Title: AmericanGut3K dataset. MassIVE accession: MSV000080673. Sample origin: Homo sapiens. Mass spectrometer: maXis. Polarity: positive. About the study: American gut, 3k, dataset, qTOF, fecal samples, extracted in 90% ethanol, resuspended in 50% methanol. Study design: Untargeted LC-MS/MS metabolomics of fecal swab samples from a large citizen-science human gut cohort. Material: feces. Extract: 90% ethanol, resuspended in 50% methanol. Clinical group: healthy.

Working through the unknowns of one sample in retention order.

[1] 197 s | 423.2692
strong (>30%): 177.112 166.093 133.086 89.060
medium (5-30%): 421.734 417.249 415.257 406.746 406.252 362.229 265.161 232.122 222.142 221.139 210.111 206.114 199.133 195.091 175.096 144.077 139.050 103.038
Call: Small ions: 133.086 C6H13O3+, 89.060 C4H9O2+. Often a marker: 133.086 (polyethylene glycol unit), 89.060 (polyethylene glycol unit); isomers are possible.

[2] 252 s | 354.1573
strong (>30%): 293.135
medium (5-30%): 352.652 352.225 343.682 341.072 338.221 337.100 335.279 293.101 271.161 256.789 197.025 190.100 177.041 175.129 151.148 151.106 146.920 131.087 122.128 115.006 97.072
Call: Small ions: 151.148 C11H19+, 151.106 C5H15N2O3+.

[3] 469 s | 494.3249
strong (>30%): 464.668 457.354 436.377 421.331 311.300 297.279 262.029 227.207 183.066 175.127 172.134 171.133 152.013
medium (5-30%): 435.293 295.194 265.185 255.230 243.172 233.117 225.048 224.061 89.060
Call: Small ions: 89.060 C4H9O2+. Often a marker: 89.060 (polyethylene glycol unit); isomers are possible.

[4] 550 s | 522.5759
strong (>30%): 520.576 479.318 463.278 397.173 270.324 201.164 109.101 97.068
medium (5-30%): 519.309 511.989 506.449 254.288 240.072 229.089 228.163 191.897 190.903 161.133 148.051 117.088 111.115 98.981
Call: Small ions: 161.133 C12H17+, 109.101 C8H13+.

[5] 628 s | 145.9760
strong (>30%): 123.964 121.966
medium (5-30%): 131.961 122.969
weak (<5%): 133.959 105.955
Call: Likely inorganic or metal-containing ion.
